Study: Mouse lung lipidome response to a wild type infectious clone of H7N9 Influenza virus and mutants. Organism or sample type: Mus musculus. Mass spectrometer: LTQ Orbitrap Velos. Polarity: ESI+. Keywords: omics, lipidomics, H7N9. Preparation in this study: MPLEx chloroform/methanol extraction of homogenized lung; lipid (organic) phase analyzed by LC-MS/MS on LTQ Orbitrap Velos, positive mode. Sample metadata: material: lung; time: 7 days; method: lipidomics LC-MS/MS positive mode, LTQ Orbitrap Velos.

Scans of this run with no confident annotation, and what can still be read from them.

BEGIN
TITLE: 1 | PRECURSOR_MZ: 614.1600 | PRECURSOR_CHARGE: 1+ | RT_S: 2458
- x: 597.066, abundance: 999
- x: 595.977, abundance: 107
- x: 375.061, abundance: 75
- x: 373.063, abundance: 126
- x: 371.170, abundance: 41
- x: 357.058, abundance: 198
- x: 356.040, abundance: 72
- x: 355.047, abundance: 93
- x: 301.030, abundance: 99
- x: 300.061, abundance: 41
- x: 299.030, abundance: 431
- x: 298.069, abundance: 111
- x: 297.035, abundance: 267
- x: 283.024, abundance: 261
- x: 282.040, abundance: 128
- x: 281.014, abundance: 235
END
Likely siloxane background ion. This scan alone may not settle the call.

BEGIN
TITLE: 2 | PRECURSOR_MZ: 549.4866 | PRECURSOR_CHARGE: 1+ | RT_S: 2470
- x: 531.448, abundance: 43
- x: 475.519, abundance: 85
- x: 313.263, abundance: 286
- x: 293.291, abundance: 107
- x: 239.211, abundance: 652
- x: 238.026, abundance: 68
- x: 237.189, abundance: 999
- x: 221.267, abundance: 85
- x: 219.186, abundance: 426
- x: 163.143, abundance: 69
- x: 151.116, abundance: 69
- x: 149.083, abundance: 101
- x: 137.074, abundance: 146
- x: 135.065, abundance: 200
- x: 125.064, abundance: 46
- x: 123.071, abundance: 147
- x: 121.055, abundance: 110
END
The ion is C35H65O4+. This scan alone may not settle the call.

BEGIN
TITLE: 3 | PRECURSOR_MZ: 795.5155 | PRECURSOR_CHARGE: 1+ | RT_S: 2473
- x: 777.526, abundance: 78
- x: 641.517, abundance: 62, id: C41H69O5+
- x: 623.529, abundance: 999
- x: 600.505, abundance: 79
- x: 459.309, abundance: 45
- x: 367.209, abundance: 108
- x: 313.199, abundance: 101
- x: 311.168, abundance: 68
END
C44H76O10P+; most likely C44H77O11P as [M+H-H2O]+. No structure assigned. Likely class: Glycerophospholipids. This scan alone may not settle the call.

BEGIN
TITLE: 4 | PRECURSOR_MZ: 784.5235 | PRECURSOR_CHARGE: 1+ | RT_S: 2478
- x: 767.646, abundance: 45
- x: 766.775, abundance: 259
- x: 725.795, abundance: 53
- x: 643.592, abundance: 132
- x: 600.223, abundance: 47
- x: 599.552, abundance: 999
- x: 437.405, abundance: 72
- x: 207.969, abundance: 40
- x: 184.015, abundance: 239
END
Ion formula probably C48H70N3O6+. Another ion of the same compound would help confirm this. Some main peaks are unassigned, so the spectrum may be mixed.

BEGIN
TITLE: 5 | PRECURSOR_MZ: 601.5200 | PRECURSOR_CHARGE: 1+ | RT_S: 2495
- x: 601.518, abundance: 999, id: C39H69O4+ (precursor)
- x: 314.277, abundance: 203
- x: 265.252, abundance: 216, id: C18H33O+
- x: 263.237, abundance: 183, id: C18H31O+
- x: 149.132, abundance: 208, id: C11H17+
- x: 137.132, abundance: 113, id: C10H17+
- x: 135.117, abundance: 315, id: C10H15+
- x: 133.101, abundance: 148, id: C10H13+
- x: 123.117, abundance: 286, id: C9H15+
- x: 121.101, abundance: 392, id: C9H13+
- x: 119.086, abundance: 137, id: C9H11+
- x: 111.117, abundance: 125, id: C8H15+
- x: 109.101, abundance: 505, id: C8H13+
- x: 107.086, abundance: 195, id: C8H11+
- x: 97.101, abundance: 234, id: C7H13+
- x: 95.086, abundance: 756, id: C7H11+
- x: 93.070, abundance: 227, id: C7H9+
- x: 91.054, abundance: 120, id: C7H7+
END
C39H69O4+; most likely C39H70O5 as [M+H-H2O]+. No structure assigned.

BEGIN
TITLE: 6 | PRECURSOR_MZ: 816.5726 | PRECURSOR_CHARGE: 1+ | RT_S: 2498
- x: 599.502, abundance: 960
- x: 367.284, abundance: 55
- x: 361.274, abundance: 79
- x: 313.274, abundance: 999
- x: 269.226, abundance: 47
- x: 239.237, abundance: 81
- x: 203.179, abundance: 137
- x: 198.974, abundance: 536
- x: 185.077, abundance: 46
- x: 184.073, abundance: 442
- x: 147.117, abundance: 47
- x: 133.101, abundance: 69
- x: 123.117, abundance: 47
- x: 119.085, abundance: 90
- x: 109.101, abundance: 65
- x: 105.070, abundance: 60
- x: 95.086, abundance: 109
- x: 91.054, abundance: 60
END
Low-mass fragments fit 133.101 C10H13+, 119.085 C9H11+, 109.101 C8H13+, 105.070 C8H9+, 95.086 C7H11+, 91.054 C7H7+.

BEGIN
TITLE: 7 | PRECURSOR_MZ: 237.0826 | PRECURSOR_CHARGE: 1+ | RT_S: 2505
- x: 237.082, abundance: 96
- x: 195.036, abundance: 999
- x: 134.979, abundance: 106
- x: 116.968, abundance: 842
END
Likely calcium adduct ion: CaC8H21O3S+.

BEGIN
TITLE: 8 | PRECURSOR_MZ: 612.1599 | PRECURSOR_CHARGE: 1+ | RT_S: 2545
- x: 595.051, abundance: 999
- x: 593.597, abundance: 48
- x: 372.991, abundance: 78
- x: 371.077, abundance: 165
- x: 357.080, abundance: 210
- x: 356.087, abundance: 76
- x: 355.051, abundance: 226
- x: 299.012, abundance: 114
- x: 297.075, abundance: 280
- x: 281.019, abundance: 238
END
Likely siloxane background ion. This scan alone may not settle the call.

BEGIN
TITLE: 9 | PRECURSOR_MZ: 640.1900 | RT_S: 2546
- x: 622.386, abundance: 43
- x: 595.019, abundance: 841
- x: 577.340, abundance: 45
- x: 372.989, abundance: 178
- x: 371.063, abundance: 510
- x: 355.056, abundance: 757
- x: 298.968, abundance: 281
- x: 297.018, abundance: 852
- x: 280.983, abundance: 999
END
Likely siloxane background ion. This scan alone may not settle the call.

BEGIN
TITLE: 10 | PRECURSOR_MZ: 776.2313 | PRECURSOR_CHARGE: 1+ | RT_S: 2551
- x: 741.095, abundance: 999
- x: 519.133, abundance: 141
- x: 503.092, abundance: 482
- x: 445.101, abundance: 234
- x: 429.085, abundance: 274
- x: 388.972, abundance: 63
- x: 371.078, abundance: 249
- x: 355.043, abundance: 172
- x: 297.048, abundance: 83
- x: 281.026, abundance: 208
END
Likely siloxane background ion. This scan alone may not settle the call.

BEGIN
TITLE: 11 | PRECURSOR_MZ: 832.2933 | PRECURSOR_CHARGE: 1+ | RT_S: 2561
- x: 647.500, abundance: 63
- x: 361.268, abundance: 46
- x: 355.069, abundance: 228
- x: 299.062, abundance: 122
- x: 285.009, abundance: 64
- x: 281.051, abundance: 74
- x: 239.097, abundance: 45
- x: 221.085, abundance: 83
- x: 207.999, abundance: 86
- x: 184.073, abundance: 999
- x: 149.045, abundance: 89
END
Likely siloxane background ion.

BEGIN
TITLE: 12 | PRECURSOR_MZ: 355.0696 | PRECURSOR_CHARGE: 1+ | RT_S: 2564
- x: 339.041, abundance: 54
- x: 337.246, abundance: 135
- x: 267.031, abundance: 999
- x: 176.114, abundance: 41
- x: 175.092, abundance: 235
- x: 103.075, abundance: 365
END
Likely siloxane background ion. This scan alone may not settle the call.

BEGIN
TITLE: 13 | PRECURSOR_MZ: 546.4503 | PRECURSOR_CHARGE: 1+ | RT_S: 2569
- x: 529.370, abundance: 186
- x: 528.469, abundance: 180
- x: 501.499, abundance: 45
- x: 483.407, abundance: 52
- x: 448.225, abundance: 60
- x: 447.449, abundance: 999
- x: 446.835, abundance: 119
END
Ion formula probably C34H60NO4+. This scan alone may not settle the call. Some main peaks are unassigned, so the spectrum may be mixed.

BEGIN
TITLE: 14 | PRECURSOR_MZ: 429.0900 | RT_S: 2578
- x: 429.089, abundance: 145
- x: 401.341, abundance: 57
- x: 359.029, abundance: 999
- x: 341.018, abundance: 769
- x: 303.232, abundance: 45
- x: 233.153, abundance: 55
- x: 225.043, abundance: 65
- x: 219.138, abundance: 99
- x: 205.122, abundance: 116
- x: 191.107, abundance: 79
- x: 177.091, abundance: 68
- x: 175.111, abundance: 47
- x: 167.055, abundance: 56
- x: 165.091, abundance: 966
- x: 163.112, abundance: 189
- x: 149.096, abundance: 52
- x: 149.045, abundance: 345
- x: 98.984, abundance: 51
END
Likely siloxane background ion.

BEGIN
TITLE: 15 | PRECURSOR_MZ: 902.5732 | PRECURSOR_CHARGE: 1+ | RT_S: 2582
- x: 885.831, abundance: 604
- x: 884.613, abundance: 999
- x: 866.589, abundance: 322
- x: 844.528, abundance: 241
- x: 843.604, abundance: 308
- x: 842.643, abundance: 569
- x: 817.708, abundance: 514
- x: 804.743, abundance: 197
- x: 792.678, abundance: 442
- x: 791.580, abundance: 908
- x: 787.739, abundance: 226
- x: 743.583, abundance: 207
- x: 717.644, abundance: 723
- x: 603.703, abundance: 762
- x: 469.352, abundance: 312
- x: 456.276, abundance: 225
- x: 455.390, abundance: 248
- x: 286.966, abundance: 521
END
Ion formula probably C47H85NO13P+.

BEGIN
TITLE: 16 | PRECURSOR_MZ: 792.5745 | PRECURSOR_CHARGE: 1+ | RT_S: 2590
- x: 575.503, abundance: 999, id: C37H67O4+
- x: 337.273, abundance: 83, id: C21H37O3+
- x: 313.274, abundance: 77, id: C19H37O3+
- x: 263.237, abundance: 51, id: C18H31O+
- x: 239.237, abundance: 50, id: C16H31O+
- x: 198.974, abundance: 204
- x: 109.101, abundance: 48, id: C8H13+
- x: 95.086, abundance: 63, id: C7H11+
END
Ion formula probably C42H83NO10P+.

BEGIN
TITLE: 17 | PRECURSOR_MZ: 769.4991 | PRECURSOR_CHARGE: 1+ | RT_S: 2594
- x: 615.520, abundance: 45, id: C36H71O7+
- x: 597.498, abundance: 999, id: C36H70O4P+
- x: 575.501, abundance: 388, id: C37H67O4+
- x: 194.915, abundance: 434
END
Ion formula probably C42H74O10P+.

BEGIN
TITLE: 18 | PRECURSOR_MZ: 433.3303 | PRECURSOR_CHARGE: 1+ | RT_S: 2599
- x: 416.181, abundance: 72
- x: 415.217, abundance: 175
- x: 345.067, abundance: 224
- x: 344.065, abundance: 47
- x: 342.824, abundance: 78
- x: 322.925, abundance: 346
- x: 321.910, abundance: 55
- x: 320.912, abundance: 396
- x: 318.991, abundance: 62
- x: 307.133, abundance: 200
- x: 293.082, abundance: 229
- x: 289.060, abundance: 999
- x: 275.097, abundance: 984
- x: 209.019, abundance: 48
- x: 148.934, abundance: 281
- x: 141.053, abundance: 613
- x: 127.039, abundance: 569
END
Ion formula probably C27H45O4+. This scan alone may not settle the call. Some main peaks are unassigned, so the spectrum may be mixed.

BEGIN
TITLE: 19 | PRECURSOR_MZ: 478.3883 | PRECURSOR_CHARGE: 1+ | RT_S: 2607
- x: 374.890, abundance: 166
- x: 367.106, abundance: 373
- x: 216.211, abundance: 178
- x: 194.821, abundance: 181
- x: 172.170, abundance: 646, id: C10H22NO+
- x: 156.174, abundance: 961, id: C10H22N+
- x: 154.159, abundance: 858, id: C10H20N+
- x: 149.023, abundance: 999, id: C8H5O3+
- x: 137.133, abundance: 287, id: C10H17+
- x: 123.116, abundance: 257, id: C9H15+
- x: 114.032, abundance: 172
- x: 109.101, abundance: 223, id: C8H13+
- x: 97.066, abundance: 202, id: C6H9O+
- x: 95.086, abundance: 284, id: C7H11+
END
Ion formula probably C29H52NO4+. This scan alone may not settle the call.

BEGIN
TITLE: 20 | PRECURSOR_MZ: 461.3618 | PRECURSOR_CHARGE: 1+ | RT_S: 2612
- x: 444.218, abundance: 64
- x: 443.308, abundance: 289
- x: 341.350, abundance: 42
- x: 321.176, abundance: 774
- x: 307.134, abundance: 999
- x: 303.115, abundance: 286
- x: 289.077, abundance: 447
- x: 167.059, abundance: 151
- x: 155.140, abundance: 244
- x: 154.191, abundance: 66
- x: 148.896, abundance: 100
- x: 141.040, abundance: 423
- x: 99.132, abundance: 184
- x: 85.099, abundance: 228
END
The ion is C29H49O4+. This scan alone may not settle the call. Some main peaks are unassigned, so the spectrum may be mixed.

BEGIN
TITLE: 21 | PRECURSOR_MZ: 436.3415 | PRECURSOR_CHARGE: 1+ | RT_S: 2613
- x: 411.481, abundance: 45
- x: 251.047, abundance: 99
- x: 210.949, abundance: 71
- x: 167.035, abundance: 57, id: C8H7O4+
- x: 167.001, abundance: 113
- x: 165.114, abundance: 49
- x: 149.023, abundance: 365, id: C8H5O3+
- x: 113.059, abundance: 63, id: C6H9O2+
- x: 100.112, abundance: 999
- x: 99.044, abundance: 44, id: C5H7O2+
- x: 98.984, abundance: 562
- x: 97.066, abundance: 53, id: C6H9O+
END
Ion formula probably C26H46NO4+. Another ion of the same compound would help confirm this.

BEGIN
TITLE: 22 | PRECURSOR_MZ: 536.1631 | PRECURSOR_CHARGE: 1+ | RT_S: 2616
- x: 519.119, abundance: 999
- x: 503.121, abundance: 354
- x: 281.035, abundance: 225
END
Likely siloxane background ion. This scan alone may not settle the call.

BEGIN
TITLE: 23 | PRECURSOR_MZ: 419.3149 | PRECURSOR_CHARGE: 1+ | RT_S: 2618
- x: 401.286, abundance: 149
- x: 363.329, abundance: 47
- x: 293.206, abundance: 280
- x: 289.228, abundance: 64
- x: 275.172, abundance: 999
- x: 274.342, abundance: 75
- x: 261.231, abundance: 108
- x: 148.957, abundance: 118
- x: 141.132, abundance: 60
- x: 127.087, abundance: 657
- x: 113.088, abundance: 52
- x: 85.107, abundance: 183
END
The ion is C26H43O4+. This scan alone may not settle the call. Some main peaks are unassigned, so the spectrum may be mixed.

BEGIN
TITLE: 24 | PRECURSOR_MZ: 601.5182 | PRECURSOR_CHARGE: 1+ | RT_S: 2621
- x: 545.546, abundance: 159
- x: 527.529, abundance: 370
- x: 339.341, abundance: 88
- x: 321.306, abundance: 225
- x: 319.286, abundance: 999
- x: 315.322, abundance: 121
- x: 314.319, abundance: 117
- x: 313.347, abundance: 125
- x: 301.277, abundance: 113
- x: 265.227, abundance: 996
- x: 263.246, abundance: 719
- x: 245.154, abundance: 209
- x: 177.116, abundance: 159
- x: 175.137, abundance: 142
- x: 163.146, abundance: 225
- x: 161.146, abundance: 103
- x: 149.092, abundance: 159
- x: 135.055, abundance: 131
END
Ion formula probably C39H69O4+. This scan alone may not settle the call.

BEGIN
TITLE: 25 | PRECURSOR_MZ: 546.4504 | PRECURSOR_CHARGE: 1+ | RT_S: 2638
- x: 529.428, abundance: 144
- x: 528.403, abundance: 128
- x: 501.415, abundance: 50
- x: 483.317, abundance: 54
- x: 447.346, abundance: 999, id: C28H47O4+ loss of C6H13N
- x: 361.377, abundance: 41
END
Ion formula probably C34H60NO4+.
